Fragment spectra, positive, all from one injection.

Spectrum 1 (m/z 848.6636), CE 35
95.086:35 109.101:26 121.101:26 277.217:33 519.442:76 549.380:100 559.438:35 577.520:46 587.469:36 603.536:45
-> Ion formula probably C47H92N3NaO6P+. This ion alone may not settle the call. The spectrum may be mixed. RT 505 s.
Fragment ions: 95.086: C7H11+; 109.101: C8H13+; 121.101: C9H13+; 277.217: C18H29O2+; 549.380: C29H55N2NaO4P+

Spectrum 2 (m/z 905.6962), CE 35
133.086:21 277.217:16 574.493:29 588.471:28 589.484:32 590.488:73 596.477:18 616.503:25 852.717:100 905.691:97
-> Not annotated. The spectrum may be mixed. RT 499 s.

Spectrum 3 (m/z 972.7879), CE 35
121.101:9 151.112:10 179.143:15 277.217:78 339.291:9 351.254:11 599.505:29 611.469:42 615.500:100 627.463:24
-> Low-mass fragments fit 151.112 C10H15O+, 121.101 C9H13+. RT 500 s.

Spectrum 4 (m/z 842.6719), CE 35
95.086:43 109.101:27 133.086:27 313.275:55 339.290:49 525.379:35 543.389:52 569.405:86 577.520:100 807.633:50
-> Precursor loses H2O + NH3 to 807.633. Low-mass fragments fit 109.101 C8H13+, 95.086 C7H11+. The spectrum may be mixed. RT 498 s.

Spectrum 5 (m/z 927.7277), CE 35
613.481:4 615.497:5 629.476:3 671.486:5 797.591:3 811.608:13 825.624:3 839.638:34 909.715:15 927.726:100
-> Likely formula C55H100O9 ([M+Na]+, ion C55H100NaO9+). Class: Glycerolipids. RT 497 s.
Fragment ions: 671.486: C39H68NaO7+; 797.591: C47H82NaO8+; 811.608: C48H84NaO8+; 825.624: C49H86NaO8+; 839.638: C50H88NaO8+; 909.715: C55H98NaO8+; 927.726: C55H100NaO9+ precursor

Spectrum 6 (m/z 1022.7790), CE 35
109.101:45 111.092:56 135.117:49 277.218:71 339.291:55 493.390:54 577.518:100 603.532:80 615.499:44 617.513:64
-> Low-mass fragments fit 135.117 C10H15+, 111.092 C6H11N2+, 109.101 C8H13+. RT 505 s.

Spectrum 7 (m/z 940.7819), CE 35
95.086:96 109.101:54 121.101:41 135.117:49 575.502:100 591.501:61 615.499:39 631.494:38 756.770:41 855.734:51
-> Low-mass fragments fit 135.117 C10H15+, 121.101 C9H13+, 109.101 C8H13+, 95.086 C7H11+. RT 489 s.

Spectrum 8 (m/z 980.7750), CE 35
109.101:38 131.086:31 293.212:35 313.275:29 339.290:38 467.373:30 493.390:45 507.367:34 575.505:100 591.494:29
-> Low-mass fragments fit 131.086 C10H11+, 109.101 C8H13+. RT 498 s.

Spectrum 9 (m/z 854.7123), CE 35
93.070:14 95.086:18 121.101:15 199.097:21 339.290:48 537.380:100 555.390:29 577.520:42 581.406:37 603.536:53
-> Ion formula probably C50H96NO9+. RT 487 s.
Fragment ions: 93.070: C7H9+; 95.086: C7H11+; 121.101: C9H13+; 199.097: C10H15O4+; 339.290: C21H39O3+; 555.390: C31H55O8+; 577.520: C37H69O4+; 603.536: C39H71O4+

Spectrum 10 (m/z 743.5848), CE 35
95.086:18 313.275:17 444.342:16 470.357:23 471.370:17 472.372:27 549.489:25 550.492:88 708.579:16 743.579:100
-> Low-mass fragments fit 95.086 C7H11+. The spectrum may be mixed. RT 503 s.

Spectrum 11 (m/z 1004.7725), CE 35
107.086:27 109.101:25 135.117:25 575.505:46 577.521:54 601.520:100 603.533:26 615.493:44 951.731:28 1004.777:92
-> Low-mass fragments fit 135.117 C10H15+, 109.101 C8H13+, 107.086 C8H11+. RT 496 s.

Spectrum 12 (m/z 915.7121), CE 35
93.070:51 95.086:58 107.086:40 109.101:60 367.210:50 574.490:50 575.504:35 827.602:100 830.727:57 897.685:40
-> Low-mass fragments fit 109.101 C8H13+, 107.086 C8H11+, 95.086 C7H11+, 93.070 C7H9+. RT 487 s.

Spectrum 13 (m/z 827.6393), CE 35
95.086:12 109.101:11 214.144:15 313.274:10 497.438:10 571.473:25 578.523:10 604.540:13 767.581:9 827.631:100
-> Low-mass fragments fit 109.101 C8H13+, 95.086 C7H11+. RT 500 s.

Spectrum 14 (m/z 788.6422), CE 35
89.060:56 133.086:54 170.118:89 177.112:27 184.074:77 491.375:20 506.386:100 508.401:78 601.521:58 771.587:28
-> Low-mass fragments fit 170.118 C9H16NO2+, 89.060 C4H9O2+. Often a marker: 89.060 (polyethylene glycol unit); isomers are possible. RT 489 s.

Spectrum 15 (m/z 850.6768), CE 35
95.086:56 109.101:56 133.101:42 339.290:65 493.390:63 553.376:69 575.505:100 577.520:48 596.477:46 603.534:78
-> Ion formula probably C47H94N3NaO6P+. This ion alone may not settle the call. RT 493 s.
Fragment ions: 95.086: C7H11+; 109.101: C8H13+; 553.376: C28H55N2NaO5P+

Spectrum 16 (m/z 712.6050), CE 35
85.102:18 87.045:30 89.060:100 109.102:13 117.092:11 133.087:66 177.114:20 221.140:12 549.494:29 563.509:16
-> Low-mass fragments fit 117.092 C6H13O2+, 89.060 C4H9O2+, 87.045 C4H7O2+, 85.102 C6H13+. Often a marker: 89.060 (polyethylene glycol unit); isomers are possible. The spectrum may be mixed. RT 497 s.

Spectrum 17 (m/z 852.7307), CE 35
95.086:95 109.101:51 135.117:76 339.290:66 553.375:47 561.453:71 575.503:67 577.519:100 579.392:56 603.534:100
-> Low-mass fragments fit 135.117 C10H15+, 109.101 C8H13+, 95.086 C7H11+. The spectrum may be mixed. RT 501 s.

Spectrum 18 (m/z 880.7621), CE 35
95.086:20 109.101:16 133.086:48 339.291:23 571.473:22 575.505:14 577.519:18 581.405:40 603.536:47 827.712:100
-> Ion formula probably C53H102NO8+. The spectrum may be mixed. RT 489 s.
Fragment ions: 95.086: C7H11+; 109.101: C8H13+; 339.291: C21H39O3+; 575.505: C37H67O4+; 577.519: C37H69O4+; 603.536: C39H71O4+; 827.712: C53H95O6+

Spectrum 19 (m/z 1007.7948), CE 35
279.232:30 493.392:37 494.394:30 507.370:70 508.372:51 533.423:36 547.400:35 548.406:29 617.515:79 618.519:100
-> Unknown. RT 490 s.

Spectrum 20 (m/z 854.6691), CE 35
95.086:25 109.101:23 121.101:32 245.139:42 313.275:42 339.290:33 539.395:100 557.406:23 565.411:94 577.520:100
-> Low-mass fragments fit 121.101 C9H13+, 109.101 C8H13+, 95.086 C7H11+. RT 494 s.

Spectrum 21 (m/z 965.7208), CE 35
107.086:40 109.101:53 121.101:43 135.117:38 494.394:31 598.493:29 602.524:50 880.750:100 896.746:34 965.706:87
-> Low-mass fragments fit 135.117 C10H15+, 121.101 C9H13+, 109.101 C8H13+, 107.086 C8H11+. The spectrum may be mixed. RT 499 s.

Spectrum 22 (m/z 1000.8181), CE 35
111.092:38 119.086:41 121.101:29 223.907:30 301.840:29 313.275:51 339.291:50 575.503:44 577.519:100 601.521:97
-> Low-mass fragments fit 121.101 C9H13+, 119.086 C9H11+, 111.092 C6H11N2+. RT 506 s.

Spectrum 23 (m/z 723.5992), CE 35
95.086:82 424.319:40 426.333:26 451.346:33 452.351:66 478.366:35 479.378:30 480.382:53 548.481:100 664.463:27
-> No annotation. RT 486 s.

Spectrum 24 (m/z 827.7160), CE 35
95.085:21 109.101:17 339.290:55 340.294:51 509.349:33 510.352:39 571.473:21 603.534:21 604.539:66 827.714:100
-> Low-mass fragments fit 109.101 C8H13+, 95.085 C7H11+. The spectrum may be mixed. RT 492 s.

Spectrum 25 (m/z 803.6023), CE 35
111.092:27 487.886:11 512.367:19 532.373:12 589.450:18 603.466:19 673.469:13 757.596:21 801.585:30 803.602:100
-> Precursor loses CH2O2 to 757.596. Low-mass fragments fit 111.092 C6H11N2+. RT 491 s.

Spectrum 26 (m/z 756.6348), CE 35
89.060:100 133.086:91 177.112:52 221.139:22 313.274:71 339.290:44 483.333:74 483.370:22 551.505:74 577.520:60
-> Ion formula probably C44H86NO8+. A better scan would help confirm this. The spectrum may be mixed. RT 494 s.
Fragment ions: 313.274: C19H37O3+; 339.290: C21H39O3+; 483.370: C28H51O6+; 551.505: C35H67O4+; 577.520: C37H69O4+

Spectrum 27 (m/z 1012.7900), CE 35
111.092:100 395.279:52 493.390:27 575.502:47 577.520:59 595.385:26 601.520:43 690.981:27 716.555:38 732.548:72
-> Low-mass fragments fit 111.092 C6H11N2+. RT 489 s.

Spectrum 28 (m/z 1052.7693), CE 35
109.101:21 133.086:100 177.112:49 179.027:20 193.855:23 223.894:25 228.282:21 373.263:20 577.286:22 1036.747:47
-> Low-mass fragments fit 109.101 C8H13+. RT 502 s.

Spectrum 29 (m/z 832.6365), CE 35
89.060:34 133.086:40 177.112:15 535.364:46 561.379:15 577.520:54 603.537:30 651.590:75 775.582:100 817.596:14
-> Ion formula probably C42H90NO14+. The call may need more than this one scan. RT 499 s.

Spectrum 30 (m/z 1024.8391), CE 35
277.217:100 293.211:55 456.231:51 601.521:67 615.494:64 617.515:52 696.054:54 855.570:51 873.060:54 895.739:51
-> Ion formula probably C67H110NO6+. A better scan would help confirm this. RT 493 s.
Fragment ions: 277.217: C18H29O2+; 293.211: C18H29O3+; 456.231: C30H32O4+•; 601.521: C39H69O4+; 617.515: C39H69O5+; 895.739: C60H97NO4+•

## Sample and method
Sample origin: Homo sapiens
Mass spectrometer: Obitrap ID-X Tribrid
Study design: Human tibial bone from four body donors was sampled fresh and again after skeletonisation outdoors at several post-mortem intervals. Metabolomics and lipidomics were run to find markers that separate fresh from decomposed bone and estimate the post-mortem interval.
Time: 2-10 days (fresh, pre-placement)
Decomposition stage: Fresh
Material: tibial bone
Method: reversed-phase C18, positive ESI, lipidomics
Clinical group: deceased body donor
Title: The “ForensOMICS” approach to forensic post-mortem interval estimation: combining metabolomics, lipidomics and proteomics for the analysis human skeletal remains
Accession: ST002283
